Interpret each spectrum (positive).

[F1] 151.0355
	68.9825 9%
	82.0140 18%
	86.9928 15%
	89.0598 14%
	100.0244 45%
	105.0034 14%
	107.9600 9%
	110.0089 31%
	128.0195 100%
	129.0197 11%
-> Probably not a sample metabolite as such: magnesium adduct ion, MgC5H7N2O2+. Retention time: 0.9 min.

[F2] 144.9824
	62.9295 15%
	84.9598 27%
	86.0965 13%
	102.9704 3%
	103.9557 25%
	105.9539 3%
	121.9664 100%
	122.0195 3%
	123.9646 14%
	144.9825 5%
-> Reads as inorganic or metal-containing ion. Retention time: 0.9 min.

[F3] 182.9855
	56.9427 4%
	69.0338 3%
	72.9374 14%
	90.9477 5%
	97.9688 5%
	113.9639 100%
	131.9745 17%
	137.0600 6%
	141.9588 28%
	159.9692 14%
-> Reads as inorganic or metal-containing ion. Retention time: 0.9 min.

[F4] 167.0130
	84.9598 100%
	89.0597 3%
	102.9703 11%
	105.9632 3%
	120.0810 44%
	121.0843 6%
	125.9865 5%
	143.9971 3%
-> Probably not a sample metabolite as such: calcium adduct ion, CaC5H7N2O2+. Retention time: 0.9 min.

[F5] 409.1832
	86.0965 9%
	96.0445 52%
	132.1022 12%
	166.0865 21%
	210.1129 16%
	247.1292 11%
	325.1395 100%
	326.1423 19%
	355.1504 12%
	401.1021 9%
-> Neutral losses: C6H10O5 to 247.1292. Small ions: 166.0865 C9H12NO2+, 132.1022 C6H14NO2+, 96.0445 C5H6NO+, 86.0965 C5H12N+. Retention time: 0.9 min.

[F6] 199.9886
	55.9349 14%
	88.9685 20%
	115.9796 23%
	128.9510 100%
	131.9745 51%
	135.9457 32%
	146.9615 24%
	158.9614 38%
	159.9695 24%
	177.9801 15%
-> Reads as inorganic or metal-containing ion. Retention time: 0.9 min.

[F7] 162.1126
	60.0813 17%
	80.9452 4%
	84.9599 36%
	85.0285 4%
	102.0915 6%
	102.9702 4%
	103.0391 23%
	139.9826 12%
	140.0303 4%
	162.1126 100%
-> The ion is C7H16NO3+. Retention time: 1.0 min.

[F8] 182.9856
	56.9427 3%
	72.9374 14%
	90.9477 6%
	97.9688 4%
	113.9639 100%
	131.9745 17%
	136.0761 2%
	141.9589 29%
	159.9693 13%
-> Reads as inorganic or metal-containing ion. Retention time: 1.1 min.

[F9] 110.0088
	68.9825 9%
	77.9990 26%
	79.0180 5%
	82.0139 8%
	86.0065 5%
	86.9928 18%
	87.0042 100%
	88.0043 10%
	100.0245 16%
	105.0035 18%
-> Probably not a sample metabolite as such: magnesium adduct ion, MgC3H4NO2+. Retention time: 1.1 min.

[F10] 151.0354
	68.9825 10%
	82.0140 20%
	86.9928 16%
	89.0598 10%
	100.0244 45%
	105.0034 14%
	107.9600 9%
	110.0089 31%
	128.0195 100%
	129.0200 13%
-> Probably not a sample metabolite as such: magnesium adduct ion, MgC5H7N2O2+. Retention time: 1.1 min.

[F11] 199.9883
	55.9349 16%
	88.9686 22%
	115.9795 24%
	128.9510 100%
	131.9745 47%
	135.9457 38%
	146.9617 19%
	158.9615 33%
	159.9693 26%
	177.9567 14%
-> Reads as inorganic or metal-containing ion. Retention time: 1.1 min.

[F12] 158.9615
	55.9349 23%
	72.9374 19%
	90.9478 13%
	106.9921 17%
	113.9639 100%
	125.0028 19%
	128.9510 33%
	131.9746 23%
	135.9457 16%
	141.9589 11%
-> Reads as inorganic or metal-containing ion. Retention time: 1.2 min.

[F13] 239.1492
	73.0288 17% C3H5O2+
	84.9599 17%
	89.0598 100% C4H9O2+
	120.0119 9%
	133.0862 43% C6H13O3+
	151.9839 11%
	156.0273 6%
	195.1237 15% C8H19O5+
	216.9509 15%
	234.9618 8%
-> Tentatively pentaethylene glycol, OCCOCCOCCOCCOCCO (C10H22O6, [M+H]+). Likely class: Organooxygen compounds. Retention time: 1.2 min.
Ranked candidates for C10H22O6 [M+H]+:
  pentaethylene glycol, OCCOCCOCCOCCOCCO, p=54%
  not listed, p=46%

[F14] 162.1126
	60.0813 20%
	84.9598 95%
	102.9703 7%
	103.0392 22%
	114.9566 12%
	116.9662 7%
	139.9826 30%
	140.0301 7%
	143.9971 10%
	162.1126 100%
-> The ion is C7H16NO3+. Some main peaks are unassigned, so the spectrum may be mixed. Retention time: 1.2 min.

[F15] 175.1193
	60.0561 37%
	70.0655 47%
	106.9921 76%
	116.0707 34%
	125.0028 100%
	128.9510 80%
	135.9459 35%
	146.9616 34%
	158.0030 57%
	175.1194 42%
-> C6H15N4O2+; most likely C6H14N4O2 as [M+H]+. No structure assigned. Some main peaks are unassigned, so the spectrum may be mixed. Retention time: 1.2 min.

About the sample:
Species: Homo sapiens
Instrument: Q Exactive
Study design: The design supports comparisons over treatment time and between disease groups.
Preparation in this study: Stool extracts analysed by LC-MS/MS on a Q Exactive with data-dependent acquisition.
Sample: clinical group: Crohn's disease; time: week 0; material: feces
Dataset: Untargeted Metabolomics Samples UCSD
Repository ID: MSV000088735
